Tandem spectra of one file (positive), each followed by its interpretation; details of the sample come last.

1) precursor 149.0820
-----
- 66.034;0.03
- 67.029;1.00 "C3H3N2+ loss of C4H6N2"
- 68.032;0.02
- 68.049;0.04 "C4H6N+ loss of C3H3N3"
- 81.045;0.03
- 105.033;0.25
- 107.060;0.13 "C6H7N2+ loss of CH2N2"
- 108.056;0.05 "C5H6N3+ loss of C2H3N"
- 108.068;0.19 "C6H8N2+•"
- 109.076;0.07 "C6H9N2+ loss of CN2"
- 110.084;0.05
- 122.071;0.17 "C6H8N3+ loss of HCN"
- 140.082;0.06
- 149.082;0.56 "C7H9N4+ (precursor)"
-----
Likely formula C7H8N4 ([M+H]+, ion C7H9N4+). (p = 0.80). Retention time: 11.3 min.
Candidates for C7H8N4 [M+H]+, with the chance of each: (4,6-Dimethylpyrimidin-2-yl)cyanamide, Cc1cc(C)nc(NC#N)n1 0.09; (2,6-dimethylpyrimidin-4-yl)cyanamide, Cc1cc(NC#N)nc(C)n1 0.09; 5,7-dimethyl-[1,2,4]triazolo[1,5-a]pyrimidine, Cc1cc(C)n2ncnc2n1 0.06; other 0.76

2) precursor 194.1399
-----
- 59.061;0.22 "C2H7N2+"
- 70.065;0.22 "C4H8N+"
- 83.060;0.25 "C4H7N2+"
- 85.076;0.19 "C4H9N2+"
- 89.060;0.36
- 95.060;0.17 "C5H7N2+ loss of C4H9N3"
- 97.076;0.20 "C5H9N2+ loss of C4H7N3"
- 109.076;0.22 "C6H9N2+ loss of C3H7N3"
- 110.071;0.48 "C5H8N3+ loss of C4H8N2"
- 111.044;0.29
- 111.091;0.50 "C6H11N2+ loss of C3H5N3"
- 112.087;0.42 "C5H10N3+ loss of C4H6N2"
- 125.060;0.47
- 135.044;0.18
- 136.087;0.71 "C7H10N3+ loss of C2H6N2"
- 150.102;0.23 "C8H12N3+ loss of CH4N2"
- 151.097;0.34 "C7H11N4+ loss of C2H5N"
- 152.118;0.31 "C8H14N3+ loss of CH2N2"
- 153.054;1.00
- 153.113;0.52 "C7H13N4+ loss of C2H3N"
- 177.113;0.43
- 194.140;0.69 "C9H16N5+ (precursor)"
-----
Tentative composition C9H16N5+. (p = 0.88). Retention time: 11.2 min.

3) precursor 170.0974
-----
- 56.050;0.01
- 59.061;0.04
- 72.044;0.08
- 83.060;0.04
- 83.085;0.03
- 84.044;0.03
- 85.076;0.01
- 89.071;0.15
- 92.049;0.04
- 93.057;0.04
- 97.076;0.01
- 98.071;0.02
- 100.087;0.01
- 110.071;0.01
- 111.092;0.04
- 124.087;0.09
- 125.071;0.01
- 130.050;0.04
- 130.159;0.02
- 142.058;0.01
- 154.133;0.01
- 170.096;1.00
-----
Losses from the precursor: C6H6 to 92.049. By mass alone: 92.049 C6H6N+. Formula: undetermined. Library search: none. Retention time: 11.2 min.

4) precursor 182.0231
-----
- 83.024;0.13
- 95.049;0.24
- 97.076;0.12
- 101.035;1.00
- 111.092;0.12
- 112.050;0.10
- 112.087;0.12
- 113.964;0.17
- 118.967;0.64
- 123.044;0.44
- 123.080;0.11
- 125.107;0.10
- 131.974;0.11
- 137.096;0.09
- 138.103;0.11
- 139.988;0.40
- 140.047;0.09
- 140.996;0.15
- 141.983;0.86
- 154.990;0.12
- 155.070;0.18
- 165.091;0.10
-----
By mass alone: 101.035 C3H5N2O2+. Formula: undetermined. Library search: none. Retention time: 11.3 min.

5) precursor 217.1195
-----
- 60.056;0.13
- 81.045;0.17 "C4H5N2+"
- 95.060;0.16 "C5H7N2+"
- 107.060;0.14 "C6H7N2+"
- 110.071;0.18 "C5H8N3+"
- 111.079;0.18
- 122.071;0.29 "C6H8N3+ loss of C4H5N3"
- 134.071;0.55 "C7H8N3+ loss of C3H5N3"
- 135.067;0.41 "C6H7N4+ loss of C4H6N2"
- 135.079;0.14 "C7H9N3+•"
- 136.087;0.17 "C7H10N3+ loss of C3H3N3"
- 148.086;0.16 "C8H10N3+ loss of C2H3N3"
- 149.082;0.25 "C7H9N4+ loss of C3H4N2"
- 158.071;0.14 "C9H8N3+ loss of CH5N3"
- 175.098;1.00 "C9H11N4+ loss of CH2N2"
- 176.093;0.73 "C8H10N5+ loss of C2H3N"
- 176.105;0.23 "C9H12N4+•"
- 177.077;0.28
- 177.100;0.20 "C8H11N5+•"
- 177.114;0.14
- 190.108;0.14 "C9H12N5+ loss of HCN"
- 217.121;0.85 "C10H13N6+ (precursor)"
-----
Tentative composition C10H13N6+. (p = 0.74). Retention time: 11.2 min.

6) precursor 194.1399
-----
- 59.061;0.24 "C2H7N2+"
- 70.065;0.23 "C4H8N+"
- 83.060;0.26 "C4H7N2+"
- 85.076;0.25 "C4H9N2+"
- 89.060;0.33
- 95.060;0.18 "C5H7N2+ loss of C4H9N3"
- 109.076;0.22 "C6H9N2+ loss of C3H7N3"
- 110.071;0.44 "C5H8N3+ loss of C4H8N2"
- 111.044;0.18
- 111.092;0.46 "C6H11N2+ loss of C3H5N3"
- 112.087;0.40 "C5H10N3+ loss of C4H6N2"
- 124.087;0.21 "C6H10N3+ loss of C3H6N2"
- 125.060;0.41
- 136.087;0.77 "C7H10N3+ loss of C2H6N2"
- 149.082;0.24 "C7H9N4+ loss of C2H7N"
- 150.102;0.23 "C8H12N3+ loss of CH4N2"
- 151.097;0.46 "C7H11N4+ loss of C2H5N"
- 152.118;0.29 "C8H14N3+ loss of CH2N2"
- 153.054;0.66
- 153.113;0.56 "C7H13N4+ loss of C2H3N"
- 177.113;0.55
- 194.140;1.00 "C9H16N5+ (precursor)"
-----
Tentative composition C9H16N5+. (p = 0.88). Retention time: 11.1 min.

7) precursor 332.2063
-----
- 57.070;0.10 "C4H9+"
- 58.065;0.19 "C3H8N+"
- 85.064;0.12 "C5H9O+"
- 91.054;1.00 "C7H7+"
- 113.060;0.14 "C6H9O2+"
- 149.060;0.63 "C9H9O2+"
- 183.140;0.13
- 198.872;0.12
- 240.269;0.50
- 267.887;0.14
- 291.204;0.40
- 318.312;0.13
-----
Tentative composition C16H30NO6+. This spectrum alone may not be enough to confirm it. (p = 0.75). Retention time: 11.1 min.

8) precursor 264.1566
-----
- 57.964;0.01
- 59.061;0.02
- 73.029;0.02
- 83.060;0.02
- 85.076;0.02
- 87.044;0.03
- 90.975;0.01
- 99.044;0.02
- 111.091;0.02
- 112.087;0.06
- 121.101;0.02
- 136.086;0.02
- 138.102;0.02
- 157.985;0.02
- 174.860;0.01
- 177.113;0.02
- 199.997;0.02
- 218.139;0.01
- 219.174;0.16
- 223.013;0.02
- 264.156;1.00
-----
By mass alone: 121.101 C9H13+, 112.087 C5H10N3+, 111.091 C6H11N2+, 99.044 C5H7O2+, 87.044 C4H7O2+, 85.076 C4H9N2+, 83.060 C4H7N2+, 73.029 C3H5O2+, 59.061 C2H7N2+. Formula: undetermined. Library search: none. Retention time: 11.1 min.

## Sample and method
Source given for the study: built environment
MS platform: Q Exactive
Surface location: floor_lab
Method: C18 positive ESI Q Exactive Plus
Material: cloth surface swab
Setting: research building
Extract: 50% ethanol
Study: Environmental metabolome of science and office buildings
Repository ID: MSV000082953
